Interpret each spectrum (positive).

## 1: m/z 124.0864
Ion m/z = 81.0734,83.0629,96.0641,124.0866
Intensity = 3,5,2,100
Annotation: Tentative composition C6H10N3+. Retention 9.6 min.

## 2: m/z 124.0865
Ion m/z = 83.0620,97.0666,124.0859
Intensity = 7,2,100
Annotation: Ion formula C6H10N3+; adduct and structure open. This scan alone may not settle the call. Retention 9.7 min.

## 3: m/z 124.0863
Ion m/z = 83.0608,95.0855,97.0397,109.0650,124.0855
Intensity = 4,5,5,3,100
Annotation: Tentative composition C6H10N3+. Retention 9.7 min.

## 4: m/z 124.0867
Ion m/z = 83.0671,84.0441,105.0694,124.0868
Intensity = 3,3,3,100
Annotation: Tentative composition C6H10N3+. Retention 9.7 min.

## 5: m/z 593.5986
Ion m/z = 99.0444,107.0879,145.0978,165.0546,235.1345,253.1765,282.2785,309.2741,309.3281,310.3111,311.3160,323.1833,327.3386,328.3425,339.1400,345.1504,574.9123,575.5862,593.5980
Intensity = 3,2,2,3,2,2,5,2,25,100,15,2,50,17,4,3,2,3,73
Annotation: [M+H]+ of C38H76N2O2; probably CCCCCCCCCCCCCCCCCC(=O)NCCNC(=O)CCCCCCCCCCCCCCCCC or a near isomer. Likely class: Fatty Acyls. Estimated probability 0.73. Retention 9.7 min.
Peak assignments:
282.2785 C18H36NO+
309.3281 C20H41N2+
310.3111 C20H40NO+
327.3386 C20H43N2O+
593.5980 C38H77N2O2+ (precursor)
Ranked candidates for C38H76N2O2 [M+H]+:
CCCCCCCCCCCCCCCCCC(=O)NCCNC(=O)CCCCCCCCCCCCCCCCC 73%
something else 27%

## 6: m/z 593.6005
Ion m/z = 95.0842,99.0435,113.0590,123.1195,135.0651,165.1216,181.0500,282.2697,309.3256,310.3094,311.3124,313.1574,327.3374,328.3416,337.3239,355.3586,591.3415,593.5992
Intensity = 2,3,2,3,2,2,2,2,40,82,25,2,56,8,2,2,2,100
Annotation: [M+H]+ of C38H76N2O2; probably CCCCCCCCCCCCCCCCCC(=O)NCCNC(=O)CCCCCCCCCCCCCCCCC or a near isomer. Likely class: Fatty Acyls. Estimated probability 0.73. Retention 9.8 min.
Peak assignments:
309.3256 C20H41N2+
310.3094 C20H40NO+
327.3374 C20H43N2O+
593.5992 C38H77N2O2+ (precursor)
Ranked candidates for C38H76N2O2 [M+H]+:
CCCCCCCCCCCCCCCCCC(=O)NCCNC(=O)CCCCCCCCCCCCCCCCC 73%
something else 27%

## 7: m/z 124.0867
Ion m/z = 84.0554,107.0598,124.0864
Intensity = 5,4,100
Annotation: Ion C6H10N3+, likely [M+H]+ of C6H9N3; structure open. This scan alone may not settle the call. Estimated probability 0.87. Retention 9.8 min.
Peak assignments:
84.0554 C3H6N3+ (C3H4 lost)
107.0598 C6H7N2+ (NH3 lost)
124.0864 C6H10N3+ (precursor)
Ranked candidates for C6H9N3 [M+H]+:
benzene-1,3,5-triamine, Nc1cc(N)cc(N)c1 26%
benzene-1,2,4-triamine, Nc1ccc(N)c(N)c1 12%
N-(2-iminoethylidene)-N'-[(E)-prop-1-enyl]methanimidamide, CC=CN=CN=CC=N 4%
something else 58%

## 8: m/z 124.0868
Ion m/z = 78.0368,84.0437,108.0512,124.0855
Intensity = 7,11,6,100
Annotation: Ion C6H10N3+, likely [M+H]+ of C6H9N3; structure open. Retention 9.8 min.

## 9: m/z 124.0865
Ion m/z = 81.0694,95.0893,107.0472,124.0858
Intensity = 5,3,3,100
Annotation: Ion C6H10N3+, likely [M+H]+ of C6H9N3; structure open. Retention 9.8 min.

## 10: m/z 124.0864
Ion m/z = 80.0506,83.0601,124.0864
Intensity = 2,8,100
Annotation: Ion formula C6H10N3+; adduct and structure open. This scan alone may not settle the call. Estimated probability 0.97. Retention 9.9 min.
Peak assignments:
83.0601 C4H7N2+ (C2H3N lost)
124.0864 C6H10N3+ (precursor)

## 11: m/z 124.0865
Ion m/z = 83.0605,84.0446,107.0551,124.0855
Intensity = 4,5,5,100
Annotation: Ion formula C6H10N3+; adduct and structure open. This scan alone may not settle the call. Retention 9.9 min.

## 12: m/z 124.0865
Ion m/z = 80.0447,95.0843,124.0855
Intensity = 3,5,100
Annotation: Tentative composition C6H10N3+. This scan alone may not settle the call. Retention 9.9 min.

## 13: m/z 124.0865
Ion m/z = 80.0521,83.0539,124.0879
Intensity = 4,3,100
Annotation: Ion formula C6H10N3+; adduct and structure open. This scan alone may not settle the call. Retention 9.9 min.

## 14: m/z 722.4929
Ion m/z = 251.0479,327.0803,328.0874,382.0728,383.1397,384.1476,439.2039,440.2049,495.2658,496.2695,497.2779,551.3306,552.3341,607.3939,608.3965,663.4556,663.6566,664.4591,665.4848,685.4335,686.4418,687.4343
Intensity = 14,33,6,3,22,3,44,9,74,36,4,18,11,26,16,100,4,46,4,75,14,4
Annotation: Tentative composition C44H69NO5P+. Estimated probability 0.58. Retention 9.9 min.
Peak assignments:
383.1397 C22H24O4P+
439.2039 C26H32O4P+
495.2658 C30H40O4P+
497.2779 C30H42O4P+
551.3306 C34H48O4P+ (C10H21NO lost)
552.3341 C34H49O4P+•
608.3965 C38H57O4P+•
663.4556 C42H64O4P+ (C2H5NO lost)
686.4418 C44H63O4P+•

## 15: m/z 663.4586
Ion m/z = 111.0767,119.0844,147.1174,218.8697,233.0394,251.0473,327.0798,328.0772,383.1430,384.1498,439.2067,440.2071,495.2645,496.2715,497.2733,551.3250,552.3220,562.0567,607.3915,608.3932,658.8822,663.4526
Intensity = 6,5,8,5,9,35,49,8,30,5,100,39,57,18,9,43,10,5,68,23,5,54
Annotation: Likely Tris(2,4-di-tert-butylphenyl)phosphate, CC(C)(C)c1ccc(OP(=O)(Oc2ccc(C(C)(C)C)cc2C(C)(C)C)Oc2ccc(C(C)(C)C)cc2C(C)(C)C)c(C(C)(C)C)c1 (C42H63O4P, [M+H]+). Retention 9.9 min.

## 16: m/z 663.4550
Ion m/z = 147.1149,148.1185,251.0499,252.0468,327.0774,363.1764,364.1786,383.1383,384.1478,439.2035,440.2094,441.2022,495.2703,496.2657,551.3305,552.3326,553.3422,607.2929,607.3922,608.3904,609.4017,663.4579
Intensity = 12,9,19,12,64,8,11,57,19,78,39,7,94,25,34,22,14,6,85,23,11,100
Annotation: Likely Tris(2,4-di-tert-butylphenyl)phosphate, CC(C)(C)c1ccc(OP(=O)(Oc2ccc(C(C)(C)C)cc2C(C)(C)C)Oc2ccc(C(C)(C)C)cc2C(C)(C)C)c(C(C)(C)C)c1 (C42H63O4P, [M+H]+). Likely class: Organic phosphoric acids and derivatives. Estimated probability 0.81. Retention 9.9 min.
Peak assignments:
327.0774 C18H16O4P+
363.1764 C27H23O+
364.1786 C20H29O4P+•
383.1383 C22H24O4P+
384.1478 C22H25O4P+•
439.2035 C26H32O4P+
551.3305 C34H48O4P+ (C8H16 lost)
552.3326 C34H49O4P+•
553.3422 C34H50O4P+ (C8H14 lost)
607.3922 C38H56O4P+ (C4H8 lost)
663.4579 C42H64O4P+ (precursor)
Ranked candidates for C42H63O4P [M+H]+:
Tris(2,4-di-tert-butylphenyl)phosphate, CC(C)(C)c1ccc(OP(=O)(Oc2ccc(C(C)(C)C)cc2C(C)(C)C)Oc2ccc(C(C)(C)C)cc2C(C)(C)C)c(C(C)(C)C)c1 81%
something else 19%

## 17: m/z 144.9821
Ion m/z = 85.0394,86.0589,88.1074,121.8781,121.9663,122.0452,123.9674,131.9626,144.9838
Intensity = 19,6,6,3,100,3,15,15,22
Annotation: Likely inorganic or metal-containing ion. Estimated probability 0.80. Retention 10.0 min.

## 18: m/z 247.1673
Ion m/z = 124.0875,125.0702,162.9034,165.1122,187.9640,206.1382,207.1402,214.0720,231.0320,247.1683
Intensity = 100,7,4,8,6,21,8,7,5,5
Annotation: Tentative composition C12H19N6+. This scan alone may not settle the call. Estimated probability 0.86. Retention 10.0 min.
Peak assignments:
124.0875 C6H10N3+ (C6H9N3 lost)
165.1122 C8H13N4+ (C4H6N2 lost)
247.1683 C12H19N6+ (precursor)

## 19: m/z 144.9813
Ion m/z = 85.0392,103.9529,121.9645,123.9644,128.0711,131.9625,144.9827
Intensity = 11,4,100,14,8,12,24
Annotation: Likely inorganic or metal-containing ion. Estimated probability 0.80. Retention 10.0 min.

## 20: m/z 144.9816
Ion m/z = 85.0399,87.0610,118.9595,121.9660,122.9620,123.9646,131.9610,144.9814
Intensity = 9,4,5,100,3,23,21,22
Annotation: Likely inorganic or metal-containing ion. Estimated probability 0.80. Retention 10.0 min.
